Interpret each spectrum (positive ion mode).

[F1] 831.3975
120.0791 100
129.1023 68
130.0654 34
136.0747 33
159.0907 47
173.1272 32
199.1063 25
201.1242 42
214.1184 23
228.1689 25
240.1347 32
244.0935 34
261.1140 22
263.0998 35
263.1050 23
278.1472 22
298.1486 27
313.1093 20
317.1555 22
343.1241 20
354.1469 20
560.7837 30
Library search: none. No confident formula. Fragments with one fitting formula: 159.0907 C10H11N2+, 130.0654 C9H8N+, 129.1023 C6H13N2O+. Commonly read as 159.0907 (tryptophan immonium), 130.0654 (indole methylene), though other structures fit. Elutes at 330 s.

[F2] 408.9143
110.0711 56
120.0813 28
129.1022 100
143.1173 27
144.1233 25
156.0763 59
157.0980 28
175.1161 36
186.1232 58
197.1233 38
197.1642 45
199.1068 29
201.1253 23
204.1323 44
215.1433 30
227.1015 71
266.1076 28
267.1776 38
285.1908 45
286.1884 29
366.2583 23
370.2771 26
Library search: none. No confident formula. Fragments with one fitting formula: 144.1233 C5H14N5+, 129.1022 C6H13N2O+, 120.0813 C8H10N+. Commonly read as 120.0813 (phenylalanine immonium), though other structures fit. Elutes at 209 s.

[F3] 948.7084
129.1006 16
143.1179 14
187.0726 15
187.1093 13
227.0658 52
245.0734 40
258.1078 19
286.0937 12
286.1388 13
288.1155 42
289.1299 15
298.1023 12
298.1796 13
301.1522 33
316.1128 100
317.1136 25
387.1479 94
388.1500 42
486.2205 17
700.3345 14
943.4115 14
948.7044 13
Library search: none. No confident formula. Fragments with one fitting formula: 143.1179 C7H15N2O+. Elutes at 232 s.

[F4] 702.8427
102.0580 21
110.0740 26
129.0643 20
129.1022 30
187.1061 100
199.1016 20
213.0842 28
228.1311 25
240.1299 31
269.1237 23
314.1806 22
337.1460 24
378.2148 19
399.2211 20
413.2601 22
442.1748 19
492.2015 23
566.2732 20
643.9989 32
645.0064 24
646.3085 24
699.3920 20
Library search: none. No confident formula. Fragments with one fitting formula: 129.1022 C6H13N2O+. Elutes at 211 s.

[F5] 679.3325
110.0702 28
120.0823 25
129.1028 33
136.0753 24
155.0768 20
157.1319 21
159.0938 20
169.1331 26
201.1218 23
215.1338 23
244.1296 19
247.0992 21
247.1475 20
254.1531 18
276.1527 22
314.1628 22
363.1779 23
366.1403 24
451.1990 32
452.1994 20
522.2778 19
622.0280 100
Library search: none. No confident formula. Fragments with one fitting formula: 129.1028 C6H13N2O+, 110.0702 C5H8N3+. Commonly read as 110.0702 (histidine immonium), though other structures fit. Elutes at 295 s.

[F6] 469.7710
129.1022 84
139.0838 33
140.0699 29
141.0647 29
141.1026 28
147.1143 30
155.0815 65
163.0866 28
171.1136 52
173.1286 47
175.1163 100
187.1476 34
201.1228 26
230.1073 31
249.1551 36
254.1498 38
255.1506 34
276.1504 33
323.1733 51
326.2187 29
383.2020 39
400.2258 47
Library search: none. No confident formula. Fragments with one fitting formula: 141.1026 C7H13N2O+, 141.0647 C6H9N2O2+, 129.1022 C6H13N2O+. Elutes at 174 s.

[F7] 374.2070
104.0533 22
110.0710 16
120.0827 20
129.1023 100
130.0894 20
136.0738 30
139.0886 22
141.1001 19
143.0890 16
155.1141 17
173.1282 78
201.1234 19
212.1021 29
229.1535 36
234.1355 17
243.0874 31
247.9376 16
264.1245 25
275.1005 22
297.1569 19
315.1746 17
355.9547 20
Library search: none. No confident formula. Fragments with one fitting formula: 129.1023 C6H13N2O+. Elutes at 175 s.

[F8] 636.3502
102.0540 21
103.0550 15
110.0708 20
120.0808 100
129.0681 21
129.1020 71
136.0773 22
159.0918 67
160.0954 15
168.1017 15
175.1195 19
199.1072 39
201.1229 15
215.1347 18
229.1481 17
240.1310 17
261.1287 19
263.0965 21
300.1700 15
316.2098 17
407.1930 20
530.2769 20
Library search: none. No confident formula. Fragments with one fitting formula: 129.1020 C6H13N2O+, 120.0808 C8H10N+, 102.0540 C4H8NO2+. Commonly read as 120.0808 (phenylalanine immonium), though other structures fit. Elutes at 270 s.

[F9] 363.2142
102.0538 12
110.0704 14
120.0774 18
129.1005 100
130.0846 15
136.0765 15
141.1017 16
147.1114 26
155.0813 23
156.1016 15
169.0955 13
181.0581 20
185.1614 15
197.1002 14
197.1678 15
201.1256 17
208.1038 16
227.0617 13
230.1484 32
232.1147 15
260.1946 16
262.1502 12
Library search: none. No confident formula. Fragments with one fitting formula: 147.1114 C6H15N2O2+, 110.0704 C5H8N3+, 102.0538 C4H8NO2+. Elutes at 181 s.

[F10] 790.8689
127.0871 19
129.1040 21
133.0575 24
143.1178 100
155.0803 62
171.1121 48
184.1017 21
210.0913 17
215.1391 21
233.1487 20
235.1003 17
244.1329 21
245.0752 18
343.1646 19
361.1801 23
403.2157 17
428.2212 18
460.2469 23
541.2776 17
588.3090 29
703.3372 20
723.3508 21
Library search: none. No confident formula. Fragments with one fitting formula: 143.1178 C7H15N2O+, 127.0871 C6H11N2O+. Elutes at 245 s.

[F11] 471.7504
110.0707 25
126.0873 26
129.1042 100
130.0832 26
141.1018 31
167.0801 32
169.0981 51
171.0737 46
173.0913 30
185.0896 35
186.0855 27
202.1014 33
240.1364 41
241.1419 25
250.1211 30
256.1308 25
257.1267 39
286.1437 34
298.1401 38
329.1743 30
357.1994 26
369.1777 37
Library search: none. No confident formula. Fragments with one fitting formula: 173.0913 C7H13N2O3+, 110.0707 C5H8N3+. Commonly read as 110.0707 (histidine immonium), though other structures fit. Elutes at 152 s.

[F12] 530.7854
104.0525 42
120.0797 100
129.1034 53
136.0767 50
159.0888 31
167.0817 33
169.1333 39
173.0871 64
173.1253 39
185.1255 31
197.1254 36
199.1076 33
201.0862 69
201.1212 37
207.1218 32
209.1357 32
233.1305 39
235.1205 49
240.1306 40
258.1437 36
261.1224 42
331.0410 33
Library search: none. No confident formula. Fragments with one fitting formula: 169.1333 C9H17N2O+, 120.0797 C8H10N+. Commonly read as 120.0797 (phenylalanine immonium), though other structures fit. Elutes at 240 s.

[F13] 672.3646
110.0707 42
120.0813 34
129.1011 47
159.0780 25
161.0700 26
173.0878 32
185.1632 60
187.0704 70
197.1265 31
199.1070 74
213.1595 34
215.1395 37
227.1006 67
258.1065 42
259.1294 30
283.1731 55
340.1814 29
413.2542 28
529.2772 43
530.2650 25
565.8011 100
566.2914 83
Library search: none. No confident formula. Fragments with one fitting formula: 120.0813 C8H10N+, 110.0707 C5H8N3+. Commonly read as 120.0813 (phenylalanine immonium), 110.0707 (histidine immonium), though other structures fit. Elutes at 265 s.

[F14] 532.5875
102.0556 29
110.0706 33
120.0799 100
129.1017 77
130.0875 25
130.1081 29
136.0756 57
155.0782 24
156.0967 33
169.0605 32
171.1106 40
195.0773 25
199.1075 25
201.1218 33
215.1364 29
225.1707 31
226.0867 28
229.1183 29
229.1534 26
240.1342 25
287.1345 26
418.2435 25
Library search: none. No confident formula. Fragments with one fitting formula: 136.0756 C8H10NO+, 120.0799 C8H10N+, 110.0706 C5H8N3+, 102.0556 C4H8NO2+. Commonly read as 136.0756 (tyrosine immonium), 120.0799 (phenylalanine immonium), 110.0706 (histidine immonium), though other structures fit. Elutes at 213 s.

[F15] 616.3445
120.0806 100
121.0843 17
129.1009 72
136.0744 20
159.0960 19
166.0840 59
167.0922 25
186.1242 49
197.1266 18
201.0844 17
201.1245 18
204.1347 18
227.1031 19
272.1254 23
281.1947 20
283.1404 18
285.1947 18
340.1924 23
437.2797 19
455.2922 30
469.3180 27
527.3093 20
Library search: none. No confident formula. Fragments with one fitting formula: 120.0806 C8H10N+. Commonly read as 120.0806 (phenylalanine immonium), though other structures fit. Elutes at 296 s.

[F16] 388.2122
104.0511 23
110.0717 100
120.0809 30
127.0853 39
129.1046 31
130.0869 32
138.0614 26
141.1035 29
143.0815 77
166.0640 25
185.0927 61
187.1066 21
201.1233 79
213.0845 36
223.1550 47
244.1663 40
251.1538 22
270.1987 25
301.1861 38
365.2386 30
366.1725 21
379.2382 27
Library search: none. No confident formula. Fragments with one fitting formula: 120.0809 C8H10N+. Commonly read as 120.0809 (phenylalanine immonium), though other structures fit. Elutes at 253 s.

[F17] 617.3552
129.1019 7 C6H13N2O+
147.1137 6
173.1286 6 C8H17N2O2+
211.1537 6 C10H19N4O+
225.1237 6 C11H17N2O3+
243.1288 7 C6H19N4O6+
253.1625 18
331.9577 6
358.2096 6
382.2007 7
393.9667 6
399.2360 16
400.2344 6
415.9697 7
455.9867 6
475.9887 10
477.9885 14
516.3120 7 C22H42N7O7+ (loss of C4H7NO2)
540.0013 26
555.3581 7 C25H47N8O6+ (loss of CH2O3)
558.0103 10
617.3577 100 C26H49N8O9+ (precursor)
Tentative composition C26H49N8O9+. Elutes at 191 s.

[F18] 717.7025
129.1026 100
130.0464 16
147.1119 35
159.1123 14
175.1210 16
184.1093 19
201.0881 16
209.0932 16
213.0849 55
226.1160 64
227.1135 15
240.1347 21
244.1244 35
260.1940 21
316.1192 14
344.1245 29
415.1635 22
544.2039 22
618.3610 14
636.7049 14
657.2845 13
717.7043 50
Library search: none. No confident formula. Fragments with one fitting formula: 147.1119 C6H15N2O2+, 129.1026 C6H13N2O+. Elutes at 230 s.

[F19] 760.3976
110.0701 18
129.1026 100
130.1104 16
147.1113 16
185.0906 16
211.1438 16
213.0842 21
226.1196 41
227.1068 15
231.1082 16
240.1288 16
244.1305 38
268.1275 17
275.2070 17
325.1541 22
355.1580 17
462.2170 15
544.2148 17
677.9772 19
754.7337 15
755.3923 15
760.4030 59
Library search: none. No confident formula. Fragments with one fitting formula: 129.1026 C6H13N2O+, 110.0701 C5H8N3+. Commonly read as 110.0701 (histidine immonium), though other structures fit. Elutes at 218 s.

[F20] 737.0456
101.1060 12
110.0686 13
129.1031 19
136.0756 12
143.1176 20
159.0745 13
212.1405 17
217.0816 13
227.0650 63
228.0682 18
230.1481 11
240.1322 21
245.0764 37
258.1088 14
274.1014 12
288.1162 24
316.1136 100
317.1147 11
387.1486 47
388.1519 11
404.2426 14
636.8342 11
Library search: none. No confident formula. Fragments with one fitting formula: 136.0756 C8H10NO+. Elutes at 201 s.

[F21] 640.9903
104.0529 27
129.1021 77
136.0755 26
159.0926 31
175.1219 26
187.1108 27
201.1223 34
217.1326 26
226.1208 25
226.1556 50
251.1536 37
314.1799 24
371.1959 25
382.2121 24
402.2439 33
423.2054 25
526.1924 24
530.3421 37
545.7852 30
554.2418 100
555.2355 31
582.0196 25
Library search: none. No confident formula. Fragments with one fitting formula: 136.0755 C8H10NO+, 129.1021 C6H13N2O+. Commonly read as 136.0755 (tyrosine immonium), though other structures fit. Elutes at 306 s.

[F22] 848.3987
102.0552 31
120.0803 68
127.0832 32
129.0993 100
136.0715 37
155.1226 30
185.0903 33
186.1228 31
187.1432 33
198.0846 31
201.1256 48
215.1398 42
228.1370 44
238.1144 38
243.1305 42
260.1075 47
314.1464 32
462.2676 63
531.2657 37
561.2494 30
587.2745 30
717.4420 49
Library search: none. No confident formula. Fragments with one fitting formula: 120.0803 C8H10N+, 102.0552 C4H8NO2+. Commonly read as 120.0803 (phenylalanine immonium), though other structures fit. Elutes at 360 s.

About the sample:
Sample origin: Mus musculus
Mass spectrometer: maXis
Preparation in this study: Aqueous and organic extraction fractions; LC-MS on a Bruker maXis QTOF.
Sample metadata: extract: aqueous
Data set: Mouse dataset
